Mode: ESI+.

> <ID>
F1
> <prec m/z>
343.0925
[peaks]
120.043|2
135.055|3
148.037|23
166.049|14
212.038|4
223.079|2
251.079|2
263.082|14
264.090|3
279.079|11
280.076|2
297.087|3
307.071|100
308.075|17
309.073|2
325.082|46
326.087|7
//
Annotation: Likely formula C17H14N2O6 ([M+H]+, ion C17H15N2O6+). Confidence 0.84. It comes off at 136 s.
Fragment ions: 325.082 C17H13N2O5+ loss of H2O | 307.071 C17H11N2O4+ loss of 2 H2O | 263.082 C16H11N2O2+ loss of CH4O4 | 166.049 C8H8NO3+ | 148.037 C8H6NO2+

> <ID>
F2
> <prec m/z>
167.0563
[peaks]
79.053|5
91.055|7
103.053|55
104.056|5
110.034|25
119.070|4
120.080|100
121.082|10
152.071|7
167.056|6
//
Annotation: Composition C6H7N4O2+; not identified further. Much of the strong signal is not assigned to this ion. It comes off at 28 s.

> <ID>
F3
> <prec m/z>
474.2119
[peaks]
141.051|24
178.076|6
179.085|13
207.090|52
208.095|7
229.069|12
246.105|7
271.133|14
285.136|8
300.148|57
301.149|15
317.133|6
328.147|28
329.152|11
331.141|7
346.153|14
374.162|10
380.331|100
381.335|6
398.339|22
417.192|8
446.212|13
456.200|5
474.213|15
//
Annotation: Composition C24H29N5NaO4+; not identified further. Likely class: Carboxylic acids and derivatives. This scan alone may not settle the call. Confidence 0.97. It comes off at 265 s.
Fragment ions: 474.213 C24H29N5NaO4+ (precursor) | 456.200 C24H27N5NaO3+ loss of H2O | 446.212 C23H29N5NaO3+ loss of CO | 417.192 C24H25N4O3+ loss of H4NNaO | 374.162 C21H20N5O2+ | 271.133 C17H19O3+ | 207.090 C14H11N2+ | 179.085 C14H11+ | 141.051 C5H10NaO3+

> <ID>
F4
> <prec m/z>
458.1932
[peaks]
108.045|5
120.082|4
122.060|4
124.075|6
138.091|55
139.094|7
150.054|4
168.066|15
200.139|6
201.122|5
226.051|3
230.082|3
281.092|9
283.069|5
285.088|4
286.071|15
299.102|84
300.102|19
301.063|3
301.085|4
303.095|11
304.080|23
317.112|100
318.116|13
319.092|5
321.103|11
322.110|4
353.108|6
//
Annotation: Best ion formula, uncertain: C23H28N3O7+. Confidence 0.82. It comes off at 194 s.
Fragment ions: 317.112 C16H17N2O5+ | 304.080 C15H14NO6+ | 303.095 C15H15N2O5+ | 300.102 C20H14NO2+ | 299.102 C16H15N2O4+ | 286.071 C15H12NO5+ | 283.069 C15H11N2O4+ | 281.092 C16H13N2O3+ | 201.122 C9H17N2O3+ | 200.139 C9H18N3O2+ | 138.091 C8H12NO+ | 124.075 C7H10NO+ | 120.082 C8H10N+ | 108.045 C6H6NO+

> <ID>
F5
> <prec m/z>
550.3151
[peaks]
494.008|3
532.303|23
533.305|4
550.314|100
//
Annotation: Likely formula C31H45NO6 ([M+Na]+, ion C31H45NNaO6+). Likely class: Steroids and steroid derivatives. This scan alone may not settle the call. Confidence 0.91. It comes off at 349 s.
Fragment ions: 550.314 C31H45NNaO6+ (precursor) | 532.303 C31H43NNaO5+ loss of H2O
Chance of each structure for C31H45NO6 [M+Na]+: CC(CCC(=O)Nc1ccc(O)c(C(=O)O)c1)C1CCC2C3CCC4CC(O)CCC4(C)C3CC(O)C12C (in silico): 13% | CC(CCC(=O)Nc1ccc(O)c(C(=O)O)c1)C1CCC2C3C(O)CC4CC(O)CCC4(C)C3CCC12C: 4% | not listed: 83%

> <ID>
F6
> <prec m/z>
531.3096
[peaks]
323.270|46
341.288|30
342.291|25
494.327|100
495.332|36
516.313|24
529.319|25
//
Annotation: Best ion formula, uncertain: C26H47N2O7S+. This scan alone may not settle the call. Much of the strong signal is not assigned to this ion. It comes off at 420 s.

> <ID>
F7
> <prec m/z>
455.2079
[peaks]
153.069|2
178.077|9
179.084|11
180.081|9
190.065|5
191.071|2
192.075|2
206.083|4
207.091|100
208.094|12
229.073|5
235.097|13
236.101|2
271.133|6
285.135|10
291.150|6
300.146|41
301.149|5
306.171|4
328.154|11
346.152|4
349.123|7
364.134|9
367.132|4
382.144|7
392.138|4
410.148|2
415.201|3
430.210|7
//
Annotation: Formula candidates: C27H27N4O3+ (score 0.09, explains 92%). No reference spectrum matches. It comes off at 323 s.

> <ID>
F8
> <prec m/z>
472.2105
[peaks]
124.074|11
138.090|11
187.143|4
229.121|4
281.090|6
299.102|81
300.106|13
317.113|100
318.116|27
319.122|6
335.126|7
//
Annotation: Best ion formula, uncertain: C24H30N3O7+. Confidence 0.51. It comes off at 204 s.
Fragment ions: 335.126 C21H19O4+ | 299.102 C16H15N2O4+ | 281.090 C16H13N2O3+ | 187.143 C9H19N2O2+ | 138.090 C8H12NO+ | 124.074 C7H10NO+

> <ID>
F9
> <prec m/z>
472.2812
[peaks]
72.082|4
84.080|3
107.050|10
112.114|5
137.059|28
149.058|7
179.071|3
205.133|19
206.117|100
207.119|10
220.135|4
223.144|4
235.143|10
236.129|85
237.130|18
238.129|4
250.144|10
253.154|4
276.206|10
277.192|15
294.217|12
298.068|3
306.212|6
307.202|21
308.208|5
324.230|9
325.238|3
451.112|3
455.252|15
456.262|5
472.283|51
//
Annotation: Neutral losses: NH3 to 455.252. Formula candidates: C26H38N3O5+ (score 0.64, explains 93%); C23H42N3O5S+ (score 0.10, explains 97%). If C26H38N3O5+: main product ions: 455.252 C26H35N2O5+, 324.230 C22H30NO+, 294.217 C16H28N3O2+, 277.192 C21H25+, 276.206 C16H26N3O+, 253.154 C13H21N2O3+, 250.144 C14H20NO3+, 236.129 C13H18NO3+, 235.143 C13H19N2O2+, 206.117 C12H16NO2+, 205.133 C12H17N2O+, 149.058 C9H9O2+, 137.059 C8H9O2+. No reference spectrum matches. It comes off at 189 s.

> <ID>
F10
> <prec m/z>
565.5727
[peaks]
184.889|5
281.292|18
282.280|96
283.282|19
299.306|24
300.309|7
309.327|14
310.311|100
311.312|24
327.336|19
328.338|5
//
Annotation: Likely N-[2-(hexadecanoylamino)ethyl]octadecanamide, CCCCCCCCCCCCCCCCCC(=O)NCCNC(=O)CCCCCCCCCCCCCCC or a close isomer (C36H72N2O2, [M+H]+). Likely class: Fatty Acyls. Confidence 0.73. It comes off at 560 s.
Fragment ions: 327.336 C20H43N2O+ | 310.311 C20H40NO+ | 309.327 C20H41N2+ | 299.306 C18H39N2O+ | 282.280 C18H36NO+ | 281.292 C18H37N2+
Chance of each structure for C36H72N2O2 [M+H]+: N-[2-(hexadecanoylamino)ethyl]octadecanamide, CCCCCCCCCCCCCCCCCC(=O)NCCNC(=O)CCCCCCCCCCCCCCC: 73% | not listed: 27%

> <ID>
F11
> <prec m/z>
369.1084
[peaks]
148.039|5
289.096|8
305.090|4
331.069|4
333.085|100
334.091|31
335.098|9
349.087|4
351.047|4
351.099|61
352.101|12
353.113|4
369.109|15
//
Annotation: Likely formula C19H16N2O6 ([M+H]+, ion C19H17N2O6+). Confidence 0.84. It comes off at 193 s.
Fragment ions: 369.109 C19H17N2O6+ (precursor) | 351.099 C19H15N2O5+ loss of H2O | 333.085 C19H13N2O4+ loss of 2 H2O | 305.090 C18H13N2O3+ loss of CH2O2 + H2O | 289.096 C18H13N2O2+ loss of CH4O4 | 148.039 C8H6NO2+

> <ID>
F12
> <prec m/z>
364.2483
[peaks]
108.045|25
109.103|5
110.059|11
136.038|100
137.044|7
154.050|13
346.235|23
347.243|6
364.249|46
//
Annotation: Likely 2-hydroxy-5-(tetradecanoylamino)benzoic acid, CCCCCCCCCCCCCC(=O)Nc1ccc(O)c(C(=O)O)c1 or a close isomer (C21H33NO4, [M+H]+). Confidence 0.77. It comes off at 455 s.
Fragment ions: 364.249 C21H34NO4+ (precursor) | 346.235 C21H32NO3+ loss of H2O | 154.050 C7H8NO3+ | 136.038 C7H6NO2+ | 110.059 C6H8NO+ | 108.045 C6H6NO+
Chance of each structure for C21H33NO4 [M+H]+: 2-hydroxy-5-(tetradecanoylamino)benzoic acid, CCCCCCCCCCCCCC(=O)Nc1ccc(O)c(C(=O)O)c1: 77% | not listed: 23%

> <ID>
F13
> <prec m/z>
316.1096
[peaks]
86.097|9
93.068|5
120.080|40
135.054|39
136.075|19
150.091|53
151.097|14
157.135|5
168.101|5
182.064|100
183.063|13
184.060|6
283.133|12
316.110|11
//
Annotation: Likely 5-O-Desmethyl Omeprazole Sulfide, COc1c(C)cnc(CSc2nc3ccc(O)cc3[nH]2)c1C (C16H17N3O2S, [M+H]+). Likely class: Benzimidazoles. Confidence 0.77. It comes off at 185 s.
Fragment ions: 316.110 C16H18N3O2S+ (precursor) | 182.064 C9H12NOS+ from *SCc1ncc(C)c(OC)c1C | 168.101 C9H14NO2+ | 150.091 C9H12NO+ from *Cc1ncc(C)c(OC)c1C | 136.075 C8H10NO+ from *c1ncc(C)c(OC)c1C | 135.054 C7H7N2O+ from *c1nc2ccc(O)cc2[nH]1 | 120.080 C8H10N+ | 93.068 C7H9+ | 86.097 C5H12N+
Chance of each structure for C16H17N3O2S [M+H]+: 5-O-Desmethyl Omeprazole Sulfide, COc1c(C)cnc(CSc2nc3ccc(O)cc3[nH]2)c1C: 77% | not listed: 23%

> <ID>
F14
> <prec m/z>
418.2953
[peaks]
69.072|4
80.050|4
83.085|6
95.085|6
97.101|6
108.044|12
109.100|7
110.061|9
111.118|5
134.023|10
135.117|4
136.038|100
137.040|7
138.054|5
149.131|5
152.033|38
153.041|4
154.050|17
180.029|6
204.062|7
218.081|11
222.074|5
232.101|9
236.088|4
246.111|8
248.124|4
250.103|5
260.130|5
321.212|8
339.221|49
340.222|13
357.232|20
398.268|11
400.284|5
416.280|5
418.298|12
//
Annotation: Probably FA 18:1 amide of 5-aminosalicylic acid, C25H39NO4, as [M+H]+. Confidence 0.73. It comes off at 429 s.
Fragment ions: 400.284 C25H38NO3+ loss of H2O | 246.111 C14H16NO3+ | 222.074 C11H12NO4+ | 218.081 C12H12NO3+ | 180.029 C8H6NO4+ | 154.050 C7H8NO3+ | 152.033 C7H6NO3+ | 149.131 C11H17+ | 138.054 C7H8NO2+ | 136.038 C7H6NO2+ | 134.023 C7H4NO2+ | 111.118 C8H15+ | 110.061 C6H8NO+ | 109.100 C8H13+ | 108.044 C6H6NO+ | 97.101 C7H13+ | 95.085 C7H11+ | 83.085 C6H11+ | 80.050 C5H6N+

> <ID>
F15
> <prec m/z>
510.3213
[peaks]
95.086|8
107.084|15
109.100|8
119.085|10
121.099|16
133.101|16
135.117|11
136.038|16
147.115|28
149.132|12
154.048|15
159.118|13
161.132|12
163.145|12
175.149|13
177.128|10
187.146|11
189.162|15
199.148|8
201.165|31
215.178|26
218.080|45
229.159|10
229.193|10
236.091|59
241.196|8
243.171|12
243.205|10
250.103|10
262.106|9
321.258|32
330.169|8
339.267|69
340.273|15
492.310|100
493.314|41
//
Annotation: Best ion formula, uncertain: C31H44NO5+. Confidence 0.70. It comes off at 347 s.
Fragment ions: 492.310 C31H42NO4+ loss of H2O | 339.267 C24H35O+ | 330.169 C19H24NO4+ | 321.258 C24H33+ | 262.106 C14H16NO4+ | 243.171 C17H23O+ | 236.091 C12H14NO4+ | 229.193 C17H25+ | 229.159 C16H21O+ | 218.080 C12H12NO3+ | 215.178 C16H23+ | 199.148 C15H19+ | 189.162 C14H21+ | 187.146 C14H19+ | 177.128 C12H17O+ | 161.132 C12H17+ | 154.048 C7H8NO3+ | 149.132 C11H17+ | 147.115 C11H15+ | 136.038 C7H6NO2+ | 135.117 C10H15+ | 133.101 C10H13+ | 121.099 C9H13+ | 119.085 C9H11+ | 109.100 C8H13+ | 107.084 C8H11+ | 95.086 C7H11+

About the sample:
Organism: Homo sapiens
Acquired on: impact
Sample: treatment: surgery (ileocolonic resection or colectomy); clinical group: Crohn's disease; material: feces
Dataset: SEED Grants - IBD Fecal
Keywords: GNPS, IBD, Fecal, Metabolomics
Repository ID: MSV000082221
